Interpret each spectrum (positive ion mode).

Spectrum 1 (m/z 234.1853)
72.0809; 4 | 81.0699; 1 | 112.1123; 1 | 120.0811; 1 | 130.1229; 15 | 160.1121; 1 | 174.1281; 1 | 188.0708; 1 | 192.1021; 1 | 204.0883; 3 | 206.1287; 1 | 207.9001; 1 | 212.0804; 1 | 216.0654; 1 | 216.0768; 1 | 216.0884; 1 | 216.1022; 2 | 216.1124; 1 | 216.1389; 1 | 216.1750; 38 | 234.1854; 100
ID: C15H24NO+; most likely C15H23NO as [M+H]+. No structure assigned. Eluted at 10.4 min.
Possible structures for C15H23NO [M+H]+ (probability): CCC=CCCCNCC(O)c1ccccc1, p=15%; something else, p=85%
Peaks: 234.1854 C15H24NO+ (precursor); 216.1750 C15H22N+ (H2O lost); 130.1229 C7H16NO+; 72.0809 C4H10N+

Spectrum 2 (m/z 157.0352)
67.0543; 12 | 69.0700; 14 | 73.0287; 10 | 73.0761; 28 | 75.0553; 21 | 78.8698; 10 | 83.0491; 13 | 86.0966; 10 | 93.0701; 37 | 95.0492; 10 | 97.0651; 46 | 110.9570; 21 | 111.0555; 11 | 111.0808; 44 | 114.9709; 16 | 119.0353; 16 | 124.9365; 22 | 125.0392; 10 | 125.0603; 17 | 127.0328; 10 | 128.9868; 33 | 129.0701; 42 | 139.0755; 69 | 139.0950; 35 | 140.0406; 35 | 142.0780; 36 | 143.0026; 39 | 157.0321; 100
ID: By mass alone: 119.0353 C5H3N4+, 83.0491 C5H7O+. Eluted at 10.6 min.

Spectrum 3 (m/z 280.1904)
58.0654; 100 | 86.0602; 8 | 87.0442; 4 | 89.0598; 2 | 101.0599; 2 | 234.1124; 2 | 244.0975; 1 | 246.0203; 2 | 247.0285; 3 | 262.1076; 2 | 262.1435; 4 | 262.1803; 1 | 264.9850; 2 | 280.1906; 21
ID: Tentatively Axomadol, COc1cccc(C2(O)CC(O)CCC2CN(C)C)c1 or a related isomer (C16H25NO3, [M+H]+). Eluted at 10.6 min.
Possible structures for C16H25NO3 [M+H]+ (probability): Axomadol, COc1cccc(C2(O)CC(O)CCC2CN(C)C)c1, p=22%; something else, p=78%
Peaks: 280.1906 C16H26NO3+ (precursor); 87.0442 C4H7O2+; 86.0602 C4H8NO+; 58.0654 C3H8N+

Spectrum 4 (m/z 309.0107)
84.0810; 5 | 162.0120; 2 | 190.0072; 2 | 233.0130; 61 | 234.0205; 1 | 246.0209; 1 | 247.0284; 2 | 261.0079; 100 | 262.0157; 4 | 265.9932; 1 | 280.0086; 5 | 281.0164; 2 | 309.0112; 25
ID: Best ion formula, uncertain: C11H9N4O3S2+. This ion alone may not settle the call. Eluted at 10.7 min.
Peaks: 309.0112 C11H9N4O3S2+ (precursor); 233.0130 C9H5N4O2S+ (C2H4OS lost)

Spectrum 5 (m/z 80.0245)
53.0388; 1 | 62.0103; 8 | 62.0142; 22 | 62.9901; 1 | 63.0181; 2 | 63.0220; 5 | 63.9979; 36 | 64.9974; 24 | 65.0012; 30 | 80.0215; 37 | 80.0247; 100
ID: Ion formula C2H7OS+; adduct and structure open. The selected precursor is its M+1 isotope peak. Eluted at 11.1 min.

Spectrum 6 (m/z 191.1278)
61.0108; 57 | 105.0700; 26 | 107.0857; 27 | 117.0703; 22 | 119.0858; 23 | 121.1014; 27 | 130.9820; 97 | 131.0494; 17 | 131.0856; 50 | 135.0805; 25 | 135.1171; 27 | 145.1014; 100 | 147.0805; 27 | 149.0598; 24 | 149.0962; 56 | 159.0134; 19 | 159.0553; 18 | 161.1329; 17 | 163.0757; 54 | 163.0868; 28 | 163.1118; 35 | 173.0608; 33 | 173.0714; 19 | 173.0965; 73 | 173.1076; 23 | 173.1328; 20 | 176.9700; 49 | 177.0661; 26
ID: Not annotated. Eluted at 11.0 min.

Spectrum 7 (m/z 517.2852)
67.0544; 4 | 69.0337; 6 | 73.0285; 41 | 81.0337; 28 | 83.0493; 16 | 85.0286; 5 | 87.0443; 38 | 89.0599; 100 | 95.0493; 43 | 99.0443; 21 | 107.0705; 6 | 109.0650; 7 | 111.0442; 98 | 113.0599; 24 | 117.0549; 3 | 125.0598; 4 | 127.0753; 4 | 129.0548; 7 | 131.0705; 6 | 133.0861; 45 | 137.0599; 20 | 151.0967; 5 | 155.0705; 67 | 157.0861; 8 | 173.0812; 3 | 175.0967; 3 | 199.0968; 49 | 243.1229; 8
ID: Tentative formulas, best first: C22H45O13+ (score 0.87, explains 100%). The first would be C22H44O13 as [M+H]+. Assuming C22H45O13+: main product ions: 243.1229 C12H19O5+, 199.0968 C10H15O4+, 157.0861 C8H13O3+, 155.0705 C8H11O3+, 151.0967 C6H15O4+, 137.0599 C8H9O2+, 133.0861 C6H13O3+, 131.0705 C6H11O3+, 129.0548 C6H9O3+, 127.0753 C7H11O2+, 113.0599 C6H9O2+, 111.0442 C6H7O2+, 109.0650 C7H9O+, 107.0705 C4H11O3+, 99.0443 C5H7O2+, 95.0493 C6H7O+, 89.0599 C4H9O2+, 87.0443 C4H7O2+, 85.0286 C4H5O2+, 83.0493 C5H7O+, 81.0337 C5H5O+, 73.0285 C3H5O2+, 69.0337 C4H5O+, 67.0544 C5H7+. Eluted at 11.4 min.

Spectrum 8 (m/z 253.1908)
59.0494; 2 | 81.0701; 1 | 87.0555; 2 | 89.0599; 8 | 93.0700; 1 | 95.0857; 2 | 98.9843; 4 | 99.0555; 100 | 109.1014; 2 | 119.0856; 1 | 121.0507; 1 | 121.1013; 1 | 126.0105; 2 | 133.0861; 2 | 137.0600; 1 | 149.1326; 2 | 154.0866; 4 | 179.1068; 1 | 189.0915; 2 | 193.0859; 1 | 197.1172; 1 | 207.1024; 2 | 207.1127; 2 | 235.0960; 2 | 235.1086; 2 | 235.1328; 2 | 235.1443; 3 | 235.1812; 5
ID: C14H25N2O2+; most likely C14H24N2O2 as [M+H]+. No structure assigned. Eluted at 10.9 min.
Peaks: 235.1812 C14H23N2O+ (H2O lost); 99.0555 C4H7N2O+

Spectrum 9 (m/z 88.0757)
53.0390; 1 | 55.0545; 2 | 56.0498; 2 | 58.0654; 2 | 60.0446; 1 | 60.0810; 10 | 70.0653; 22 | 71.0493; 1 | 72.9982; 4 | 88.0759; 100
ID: C4H10NO+; most likely C4H9NO as [M+H]+. No structure assigned. This scan alone may not settle the call. Eluted at 10.5 min.
Possible structures for C4H9NO [M+H]+ (probability): 2-(1-Aziridinyl)ethanol, OCCN1CC1, p=17%; butanal oxime, CCCC=NO, p=3%; N-propylformamide, CCCNC=O, p=3%; something else, p=77%
Peaks: 88.0759 C4H10NO+ (precursor); 71.0493 C4H7O+ (NH3 lost); 70.0653 C4H8N+ (H2O lost); 60.0810 C3H10N+ (CO lost); 60.0446 C2H6NO+ (C2H4 lost); 58.0654 C3H8N+ (CH2O lost); 56.0498 C3H6N+ (CH4O lost)

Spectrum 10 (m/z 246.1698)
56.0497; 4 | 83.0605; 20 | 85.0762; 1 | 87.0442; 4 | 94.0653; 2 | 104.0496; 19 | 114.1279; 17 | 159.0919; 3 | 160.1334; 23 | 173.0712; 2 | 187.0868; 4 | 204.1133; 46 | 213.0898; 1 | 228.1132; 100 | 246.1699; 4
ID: Mass differences fit C5H8O4 to 114.1279. By mass alone: 160.1334 C8H18NO2+, 114.1279 C7H16N+, 83.0605 C4H7N2+. Eluted at 10.9 min.

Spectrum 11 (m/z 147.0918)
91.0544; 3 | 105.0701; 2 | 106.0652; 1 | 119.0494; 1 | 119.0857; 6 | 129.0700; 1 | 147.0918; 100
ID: C9H11N2+; most likely C9H10N2 as [M+H]+. No structure assigned. Eluted at 10.6 min.

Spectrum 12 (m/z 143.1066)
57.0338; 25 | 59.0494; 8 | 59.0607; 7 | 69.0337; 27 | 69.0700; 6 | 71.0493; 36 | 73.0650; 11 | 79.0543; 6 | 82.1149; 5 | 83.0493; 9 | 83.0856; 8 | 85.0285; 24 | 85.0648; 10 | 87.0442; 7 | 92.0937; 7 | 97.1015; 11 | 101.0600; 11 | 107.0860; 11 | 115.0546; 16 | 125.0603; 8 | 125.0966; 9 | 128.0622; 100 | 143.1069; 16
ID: C8H15O2+; most likely C8H14O2 as [M+H]+. No structure assigned. Eluted at 10.6 min.
Peaks: 143.1069 C8H15O2+ (precursor); 125.0966 C8H13O+ (H2O lost); 107.0860 C8H11+ (2 H2O lost); 101.0600 C5H9O2+ (C3H6 lost); 97.1015 C7H13+ (CH2O2 lost); 87.0442 C4H7O2+ (C4H8 lost); 85.0648 C5H9O+ (C3H6O lost); 85.0285 C4H5O2+ (C4H10 lost); 83.0856 C6H11+ (C2H4O2 lost); 83.0493 C5H7O+ (C3H8O lost); 79.0543 C6H7+ (C2H8O2 lost); 73.0650 C4H9O+ (C4H6O lost); 71.0493 C4H7O+ (C4H8O lost); 69.0700 C5H9+ (C3H6O2 lost); 69.0337 C4H5O+ (C4H10O lost); 59.0494 C3H7O+ (C5H8O lost); 57.0338 C3H5O+ (C5H10O lost)

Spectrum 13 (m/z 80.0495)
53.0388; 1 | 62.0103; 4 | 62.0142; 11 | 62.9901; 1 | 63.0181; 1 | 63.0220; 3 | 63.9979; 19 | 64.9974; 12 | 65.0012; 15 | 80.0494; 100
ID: Best ion formula, uncertain: C5H6N+. Eluted at 10.7 min.

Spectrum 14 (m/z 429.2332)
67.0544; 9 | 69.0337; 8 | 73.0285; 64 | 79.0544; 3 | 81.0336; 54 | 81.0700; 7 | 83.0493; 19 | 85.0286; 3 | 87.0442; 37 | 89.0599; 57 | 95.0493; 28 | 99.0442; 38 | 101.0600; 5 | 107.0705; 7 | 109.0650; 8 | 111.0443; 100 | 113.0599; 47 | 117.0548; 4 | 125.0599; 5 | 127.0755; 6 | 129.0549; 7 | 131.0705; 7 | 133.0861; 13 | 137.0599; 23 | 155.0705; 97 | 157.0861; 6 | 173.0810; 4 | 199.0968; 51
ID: C18H37O11+; most likely C18H36O11 as [M+H]+. No structure assigned. Eluted at 10.6 min.
Peaks: 199.0968 C10H15O4+; 173.0810 C8H13O4+; 157.0861 C8H13O3+; 155.0705 C8H11O3+; 137.0599 C8H9O2+; 133.0861 C6H13O3+; 131.0705 C6H11O3+; 129.0549 C6H9O3+; 127.0755 C7H11O2+; 125.0599 C7H9O2+; 113.0599 C6H9O2+; 111.0443 C6H7O2+; 109.0650 C7H9O+; 107.0705 C4H11O3+; 101.0600 C5H9O2+; 99.0442 C5H7O2+; 95.0493 C6H7O+; 89.0599 C4H9O2+; 87.0442 C4H7O2+; 83.0493 C5H7O+; 81.0700 C6H9+; 81.0336 C5H5O+; 73.0285 C3H5O2+; 69.0337 C4H5O+; 67.0544 C5H7+

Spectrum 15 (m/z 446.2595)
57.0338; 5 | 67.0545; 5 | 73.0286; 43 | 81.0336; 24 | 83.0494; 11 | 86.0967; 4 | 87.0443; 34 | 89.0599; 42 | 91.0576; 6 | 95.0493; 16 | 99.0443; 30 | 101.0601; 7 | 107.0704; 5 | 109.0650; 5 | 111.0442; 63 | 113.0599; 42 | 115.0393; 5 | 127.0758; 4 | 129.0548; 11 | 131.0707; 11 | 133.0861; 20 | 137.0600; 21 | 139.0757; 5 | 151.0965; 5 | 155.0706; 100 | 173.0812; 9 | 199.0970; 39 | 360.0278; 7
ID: Best ion formula, uncertain: C18H40NO11+. This ion alone may not settle the call. Eluted at 10.6 min.
Peaks: 199.0970 C10H15O4+; 173.0812 C8H13O4+; 155.0706 C8H11O3+; 151.0965 C6H15O4+; 139.0757 C8H11O2+; 137.0600 C8H9O2+; 133.0861 C6H13O3+; 131.0707 C6H11O3+; 129.0548 C6H9O3+; 127.0758 C7H11O2+; 115.0393 C5H7O3+; 113.0599 C6H9O2+; 111.0442 C6H7O2+; 109.0650 C7H9O+; 107.0704 C4H11O3+; 101.0601 C5H9O2+; 99.0443 C5H7O2+; 95.0493 C6H7O+; 89.0599 C4H9O2+; 87.0443 C4H7O2+; 83.0494 C5H7O+; 81.0336 C5H5O+; 73.0286 C3H5O2+; 67.0545 C5H7+; 57.0338 C3H5O+

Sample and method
Instrument: Q Exactive HF
Extract: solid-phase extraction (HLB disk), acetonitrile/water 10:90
Method: LC-HRMS Q Exactive HF, positive mode
Material: river surface water
Setting: river, Luxembourg monitoring
Project: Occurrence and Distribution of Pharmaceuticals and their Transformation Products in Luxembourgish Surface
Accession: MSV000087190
